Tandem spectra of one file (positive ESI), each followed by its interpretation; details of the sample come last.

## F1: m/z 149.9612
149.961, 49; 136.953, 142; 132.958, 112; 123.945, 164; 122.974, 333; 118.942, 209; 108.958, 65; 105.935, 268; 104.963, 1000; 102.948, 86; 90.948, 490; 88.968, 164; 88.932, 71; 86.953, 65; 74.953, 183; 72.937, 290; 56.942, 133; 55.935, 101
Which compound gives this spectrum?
Likely inorganic or metal-containing ion. Elutes at 0.4 min.

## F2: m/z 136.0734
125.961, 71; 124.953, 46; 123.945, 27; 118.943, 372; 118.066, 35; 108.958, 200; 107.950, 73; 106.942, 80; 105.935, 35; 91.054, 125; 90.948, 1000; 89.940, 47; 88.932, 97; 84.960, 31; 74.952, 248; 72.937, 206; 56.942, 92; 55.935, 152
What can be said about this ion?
Likely inorganic or metal-containing ion. Elutes at 0.4 min.

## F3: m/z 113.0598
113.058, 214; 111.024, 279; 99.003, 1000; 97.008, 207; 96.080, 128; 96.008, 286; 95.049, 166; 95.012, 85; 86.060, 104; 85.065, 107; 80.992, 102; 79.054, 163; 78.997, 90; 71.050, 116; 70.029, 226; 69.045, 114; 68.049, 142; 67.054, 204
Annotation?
Ion C6H9O2+, likely [M+H]+ of C6H8O2; structure open. Elutes at 0.4 min.

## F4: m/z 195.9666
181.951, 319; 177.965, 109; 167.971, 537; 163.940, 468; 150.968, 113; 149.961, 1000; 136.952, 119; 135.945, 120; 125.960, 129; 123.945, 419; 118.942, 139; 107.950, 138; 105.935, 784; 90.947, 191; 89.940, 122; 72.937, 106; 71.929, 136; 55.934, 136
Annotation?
Likely inorganic or metal-containing ion. Elutes at 0.4 min.

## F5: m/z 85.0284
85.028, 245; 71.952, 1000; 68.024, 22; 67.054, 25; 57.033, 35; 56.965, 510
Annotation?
Ion C4H5O2+, likely [M+H]+ of C4H4O2; structure open. Elutes at 0.4 min.

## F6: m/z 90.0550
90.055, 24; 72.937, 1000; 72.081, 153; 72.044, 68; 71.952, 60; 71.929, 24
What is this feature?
Ion formula C3H8NO2+; adduct and structure open. Some main peaks are unassigned, so the spectrum may be mixed. Elutes at 0.4 min.

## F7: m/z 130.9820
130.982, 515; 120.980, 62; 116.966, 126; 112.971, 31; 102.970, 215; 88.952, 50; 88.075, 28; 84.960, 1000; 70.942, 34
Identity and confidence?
Likely inorganic or metal-containing ion. Elutes at 0.4 min.

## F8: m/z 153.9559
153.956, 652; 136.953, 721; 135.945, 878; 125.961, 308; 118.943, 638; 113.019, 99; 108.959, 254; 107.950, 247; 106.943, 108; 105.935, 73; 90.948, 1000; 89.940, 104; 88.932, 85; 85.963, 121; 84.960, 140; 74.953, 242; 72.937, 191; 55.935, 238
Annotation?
Likely inorganic or metal-containing ion. Elutes at 0.4 min.

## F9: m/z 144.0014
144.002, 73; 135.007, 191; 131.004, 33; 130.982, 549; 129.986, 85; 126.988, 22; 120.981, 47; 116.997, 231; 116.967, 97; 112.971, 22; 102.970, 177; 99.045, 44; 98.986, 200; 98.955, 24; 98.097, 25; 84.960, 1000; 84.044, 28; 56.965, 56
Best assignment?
Likely inorganic or metal-containing ion. Elutes at 0.4 min.

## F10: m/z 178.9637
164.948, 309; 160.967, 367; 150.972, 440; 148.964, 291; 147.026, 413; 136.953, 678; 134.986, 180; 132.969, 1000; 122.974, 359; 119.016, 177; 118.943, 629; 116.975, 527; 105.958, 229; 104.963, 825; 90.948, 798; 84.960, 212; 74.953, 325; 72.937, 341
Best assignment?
Likely inorganic or metal-containing ion. Elutes at 0.5 min.

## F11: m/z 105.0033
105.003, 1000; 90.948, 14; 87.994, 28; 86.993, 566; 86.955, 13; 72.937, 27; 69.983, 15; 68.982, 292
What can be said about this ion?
Reads as magnesium adduct ion (MgCH5O4+). A better scan would help confirm this. Elutes at 0.5 min.

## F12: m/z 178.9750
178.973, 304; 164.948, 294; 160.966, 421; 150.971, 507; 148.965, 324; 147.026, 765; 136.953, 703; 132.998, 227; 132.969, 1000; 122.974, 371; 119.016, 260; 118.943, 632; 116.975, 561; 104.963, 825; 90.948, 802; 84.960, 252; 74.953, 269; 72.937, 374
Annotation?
Likely inorganic or metal-containing ion. Elutes at 0.5 min.

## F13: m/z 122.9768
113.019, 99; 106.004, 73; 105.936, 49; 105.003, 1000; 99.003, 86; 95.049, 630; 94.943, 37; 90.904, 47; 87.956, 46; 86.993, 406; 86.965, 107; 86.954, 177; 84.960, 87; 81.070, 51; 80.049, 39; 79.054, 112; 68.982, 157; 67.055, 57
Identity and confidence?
Unassigned. Elutes at 0.5 min.

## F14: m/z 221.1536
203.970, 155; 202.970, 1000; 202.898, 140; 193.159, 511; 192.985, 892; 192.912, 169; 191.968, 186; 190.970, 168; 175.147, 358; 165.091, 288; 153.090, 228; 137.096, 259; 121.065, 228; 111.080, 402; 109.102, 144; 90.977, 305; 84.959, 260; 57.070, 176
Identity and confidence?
Best ion formula, uncertain: C14H21O2+. Elutes at 0.5 min.

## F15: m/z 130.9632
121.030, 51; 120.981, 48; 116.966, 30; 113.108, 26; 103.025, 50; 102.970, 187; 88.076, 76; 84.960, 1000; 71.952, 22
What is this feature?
Likely inorganic or metal-containing ion. Elutes at 0.5 min.

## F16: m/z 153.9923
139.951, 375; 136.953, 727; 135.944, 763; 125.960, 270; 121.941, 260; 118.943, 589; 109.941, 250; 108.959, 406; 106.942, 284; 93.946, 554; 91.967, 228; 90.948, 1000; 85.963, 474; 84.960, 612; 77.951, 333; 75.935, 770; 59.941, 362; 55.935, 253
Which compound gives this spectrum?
Likely inorganic or metal-containing ion. Elutes at 0.5 min.

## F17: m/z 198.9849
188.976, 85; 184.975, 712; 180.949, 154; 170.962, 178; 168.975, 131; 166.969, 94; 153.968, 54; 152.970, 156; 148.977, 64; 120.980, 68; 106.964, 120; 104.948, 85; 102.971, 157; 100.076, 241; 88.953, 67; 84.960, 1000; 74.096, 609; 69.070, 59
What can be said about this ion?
Likely inorganic or metal-containing ion. Elutes at 0.5 min.

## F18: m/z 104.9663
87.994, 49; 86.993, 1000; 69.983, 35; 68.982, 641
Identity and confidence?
Likely inorganic or metal-containing ion. A better scan would help confirm this. Elutes at 0.5 min.

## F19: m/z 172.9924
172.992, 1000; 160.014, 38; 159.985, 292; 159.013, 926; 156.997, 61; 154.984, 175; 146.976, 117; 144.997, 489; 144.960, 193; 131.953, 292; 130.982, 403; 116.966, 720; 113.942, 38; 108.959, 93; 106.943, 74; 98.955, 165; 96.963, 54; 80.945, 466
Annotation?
Likely inorganic or metal-containing ion. Elutes at 0.5 min.

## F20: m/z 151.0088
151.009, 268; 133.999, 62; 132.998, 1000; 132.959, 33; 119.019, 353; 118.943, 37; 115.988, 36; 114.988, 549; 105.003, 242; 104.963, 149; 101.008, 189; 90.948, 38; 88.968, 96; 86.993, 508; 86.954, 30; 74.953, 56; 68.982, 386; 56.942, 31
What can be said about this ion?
Reads as magnesium adduct ion (MgC2H7O6+). Elutes at 0.5 min.

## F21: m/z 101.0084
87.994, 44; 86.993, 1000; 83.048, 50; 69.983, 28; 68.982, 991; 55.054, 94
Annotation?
Reads as magnesium adduct ion (MgC2H5O3+). Elutes at 0.5 min.

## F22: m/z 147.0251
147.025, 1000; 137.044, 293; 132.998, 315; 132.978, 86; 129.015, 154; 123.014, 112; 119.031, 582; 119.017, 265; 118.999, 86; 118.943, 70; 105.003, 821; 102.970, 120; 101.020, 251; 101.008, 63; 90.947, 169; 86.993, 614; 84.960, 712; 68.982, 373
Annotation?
Precursor loses H2O to 129.015, CO to 119.031, CH2O2 to 101.020. Elutes at 0.5 min.

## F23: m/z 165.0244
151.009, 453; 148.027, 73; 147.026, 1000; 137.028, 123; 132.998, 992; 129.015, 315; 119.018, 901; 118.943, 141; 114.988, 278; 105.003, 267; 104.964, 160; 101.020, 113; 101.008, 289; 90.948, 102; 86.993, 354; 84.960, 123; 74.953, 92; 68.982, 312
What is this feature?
Precursor loses CH4O to 132.998, CH2O2 to 119.018, C2H4O2 to 105.003, CH2O2 + H2O to 101.008. Elutes at 0.5 min.

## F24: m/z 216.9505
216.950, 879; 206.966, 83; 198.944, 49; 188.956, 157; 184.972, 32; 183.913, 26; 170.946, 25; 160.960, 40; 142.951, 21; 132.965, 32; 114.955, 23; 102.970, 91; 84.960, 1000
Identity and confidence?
Likely inorganic or metal-containing ion. Elutes at 0.5 min.

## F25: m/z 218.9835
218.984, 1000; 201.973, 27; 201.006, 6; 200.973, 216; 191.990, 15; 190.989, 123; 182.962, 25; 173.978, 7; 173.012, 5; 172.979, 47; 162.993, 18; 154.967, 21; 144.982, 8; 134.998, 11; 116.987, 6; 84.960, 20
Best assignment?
Best ion formula, uncertain: C7H4N2NaO3S+. This spectrum alone may not be enough to confirm it. Elutes at 0.5 min.
Peak assignments: m/z 218.984 C7H4N2NaO3S+ (precursor); m/z 190.989 C6H4N2NaO2S+ (CO lost); m/z 162.993 C5H4N2NaOS+ (C2O2 lost); m/z 134.998 C4H4N2NaS+ (C3O3 lost)

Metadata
Organism: Mus musculus
Instrument: Q Exactive HF
Study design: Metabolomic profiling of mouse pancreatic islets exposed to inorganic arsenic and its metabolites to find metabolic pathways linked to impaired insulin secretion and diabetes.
Material: pancreatic islets
Study: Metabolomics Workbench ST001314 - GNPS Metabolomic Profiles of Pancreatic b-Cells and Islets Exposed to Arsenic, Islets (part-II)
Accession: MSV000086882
